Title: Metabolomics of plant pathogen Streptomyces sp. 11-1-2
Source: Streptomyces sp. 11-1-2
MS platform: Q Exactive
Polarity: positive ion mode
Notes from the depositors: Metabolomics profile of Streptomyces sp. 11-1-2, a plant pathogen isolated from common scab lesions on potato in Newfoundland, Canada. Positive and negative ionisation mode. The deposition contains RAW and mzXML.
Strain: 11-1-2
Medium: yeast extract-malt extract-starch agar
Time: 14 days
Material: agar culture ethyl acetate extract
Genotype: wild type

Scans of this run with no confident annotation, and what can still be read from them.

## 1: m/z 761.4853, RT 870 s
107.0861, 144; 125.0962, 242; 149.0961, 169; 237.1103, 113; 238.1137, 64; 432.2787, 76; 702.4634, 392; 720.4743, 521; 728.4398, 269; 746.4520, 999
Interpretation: Small ions: 149.0961 C10H13O+, 125.0962 C8H13O+, 107.0861 C8H11+. No confident formula. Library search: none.

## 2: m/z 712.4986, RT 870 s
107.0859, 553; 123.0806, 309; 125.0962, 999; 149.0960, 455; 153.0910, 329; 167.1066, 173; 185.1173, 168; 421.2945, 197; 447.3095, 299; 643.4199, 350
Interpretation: Ion C39H70NO10+, likely [M+NH4]+ of C39H66O10; structure open. (p = 0.82).
Peak assignments: m/z 421.2945 C25H41O5+; m/z 185.1173 C10H17O3+; m/z 167.1066 C10H15O2+; m/z 153.0910 C9H13O2+; m/z 149.0960 C10H13O+; m/z 125.0962 C8H13O+; m/z 123.0806 C8H11O+; m/z 107.0859 C8H11+
Chance of each structure for C39H66O10 [M+NH4]+: CC1CC(C)C(O)(CO)OC1C1CC(C)C(C2(C)CCC(C3(C)CC(C)C4(OC(CC5CCC(C)C(C(C)C(=O)O)O5)CCC4C)O3)O2)O1 0.07; COC1CC(CC2CCC(C)C(C(C)C(=O)O)O2)OC2(OC(C)(C3CCC(C)(C4OC(C5OC(O)C(C)CC5C)CC4C)O3)CC2C)C1C 0.06; other 0.87

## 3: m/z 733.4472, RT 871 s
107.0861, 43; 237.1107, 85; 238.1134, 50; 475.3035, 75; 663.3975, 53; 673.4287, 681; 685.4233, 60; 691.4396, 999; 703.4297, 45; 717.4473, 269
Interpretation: Ion formula probably C39H66NaO11+. Another ion of the same compound would help confirm this. (p = 0.72).
Peak assignments: m/z 691.4396 C37H64NaO10+ (C2H2O lost); m/z 673.4287 C37H62NaO9+ (C2H4O2 lost); m/z 475.3035 C26H44NaO6+; m/z 237.1107 C11H18NaO4+; m/z 107.0861 C8H11+

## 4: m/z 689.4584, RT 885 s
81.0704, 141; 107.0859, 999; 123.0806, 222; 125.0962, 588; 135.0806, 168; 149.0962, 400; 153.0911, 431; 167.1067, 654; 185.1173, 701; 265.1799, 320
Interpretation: Ranked ion formulas (unconfirmed): C35H65N2O11+ 0.53. Top candidate: [M+H]+ of C35H64N2O11. Assuming C35H65N2O11+: peaks explained: 265.1799 C16H25O3+, 185.1173 C10H17O3+, 167.1067 C10H15O2+, 153.0911 C9H13O2+, 149.0962 C10H13O+, 135.0806 C9H11O+, 125.0962 C8H13O+, 123.0806 C8H11O+, 107.0859 C8H11+, 81.0704 C6H9+. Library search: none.

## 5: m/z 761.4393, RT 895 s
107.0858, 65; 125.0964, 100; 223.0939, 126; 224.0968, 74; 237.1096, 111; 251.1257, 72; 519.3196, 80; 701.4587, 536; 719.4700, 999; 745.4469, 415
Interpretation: Small ions: 125.0964 C8H13O+, 107.0858 C8H11+. No confident formula. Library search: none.

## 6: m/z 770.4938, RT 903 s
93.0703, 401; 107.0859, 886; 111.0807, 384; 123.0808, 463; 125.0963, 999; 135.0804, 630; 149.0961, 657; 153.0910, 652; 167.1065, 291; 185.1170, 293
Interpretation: Small ions: 149.0961 C10H13O+, 135.0804 C9H11O+, 125.0963 C8H13O+, 123.0808 C8H11O+, 111.0807 C7H11O+, 107.0859 C8H11+, 93.0703 C7H9+. No confident formula. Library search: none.

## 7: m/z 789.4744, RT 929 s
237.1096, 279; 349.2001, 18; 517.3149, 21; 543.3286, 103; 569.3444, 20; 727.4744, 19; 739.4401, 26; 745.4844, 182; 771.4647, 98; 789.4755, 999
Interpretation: [M+Na]+ of C42H70O12; a weak lead is COC1CC(CC2CCC(C)C(C(C)C(=O)O)O2)OC2(OC(C)(C3CCC(C)(C4OC(C5OC(O)(COC(C)=O)C(C)CC5C)CC4C)O3)CC2C)C1C or something close to it. (p = 0.51).
Peak assignments: m/z 789.4755 C42H70NaO12+ precursor; m/z 771.4647 C42H68NaO11+ (H2O lost); m/z 569.3444 C32H50NaO7+; m/z 543.3286 C30H48NaO7+; m/z 517.3149 C28H46NaO7+; m/z 349.2001 C18H30NaO5+; m/z 237.1096 C11H18NaO4+
Chance of each structure for C42H70O12 [M+Na]+: COC1CC(CC2CCC(C)C(C(C)C(=O)O)O2)OC2(OC(C)(C3CCC(C)(C4OC(C5OC(O)(COC(C)=O)C(C)CC5C)CC4C)O3)CC2C)C1C 0.11; COC1CC(CC(O)CCC(C)=CC(C)C(=O)O)OC2(OC(C)(C3CCC(C)(C4OC(C5OC(O)(COC(C)=O)C(C)CC5C)CC4C)O3)CC2C)C1C (in silico) 0.04; other 0.85

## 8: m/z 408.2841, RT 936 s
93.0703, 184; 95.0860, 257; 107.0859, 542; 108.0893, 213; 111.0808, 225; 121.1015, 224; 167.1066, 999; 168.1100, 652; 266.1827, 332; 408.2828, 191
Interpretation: Small ions: 121.1015 C9H13+, 111.0808 C7H11O+, 107.0859 C8H11+, 95.0860 C7H11+, 93.0703 C7H9+. No confident formula. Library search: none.

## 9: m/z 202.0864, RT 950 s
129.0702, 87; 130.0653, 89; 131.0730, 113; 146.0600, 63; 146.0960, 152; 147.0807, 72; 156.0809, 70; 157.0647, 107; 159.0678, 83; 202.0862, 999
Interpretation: Neutral losses: CH3NO to 157.0647, CH2O2 to 156.0809. Small ions: 157.0647 C11H9O+, 156.0809 C11H10N+, 146.0600 C9H8NO+, 130.0653 C9H8N+, 129.0702 C10H9+. No confident formula. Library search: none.

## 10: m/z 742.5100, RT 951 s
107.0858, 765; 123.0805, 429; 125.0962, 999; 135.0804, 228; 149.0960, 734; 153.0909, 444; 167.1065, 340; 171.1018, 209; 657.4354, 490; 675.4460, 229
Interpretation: [M+NH4]+ of C40H68O11; best candidate, uncertain: Nigericin, COC1CC(CC2CCC(C)C(C(C)C(=O)O)O2)OC2(OC(C)(C3CCC(C)(C4OC(C5OC(O)(CO)C(C)CC5C)CC4C)O3)CC2C)C1C. (p = 0.53).
Peak assignments: m/z 675.4460 C39H63O9+ (CH9NO2 lost); m/z 657.4354 C39H61O8+ (CH11NO3 lost); m/z 171.1018 C9H15O3+; m/z 167.1065 C10H15O2+; m/z 153.0909 C9H13O2+; m/z 149.0960 C10H13O+; m/z 135.0804 C9H11O+; m/z 125.0962 C8H13O+; m/z 123.0805 C8H11O+; m/z 107.0858 C8H11+
Chance of each structure for C40H68O11 [M+NH4]+: Nigericin, COC1CC(CC2CCC(C)C(C(C)C(=O)O)O2)OC2(OC(C)(C3CCC(C)(C4OC(C5OC(O)(CO)C(C)CC5C)CC4C)O3)CC2C)C1C 0.53; Abierixin, COC1CC(CC(O)CCC(C)C=C(C)C(=O)O)OC2(OC(C)(C3CCC(C)(C4OC(C5OC(O)(CO)C(C)CC5C)CC4C)O3)CC2C)C1C 0.12; CC1CC(C)C(O)(CO)OC1C1CC(C)C(C2(C)CCC(C3(C)CC(C)C4(OC(CC5CCC(C)C(C(C)C(=O)O)O5)CC(CO)C4C)O3)O2)O1 0.04; other 0.31
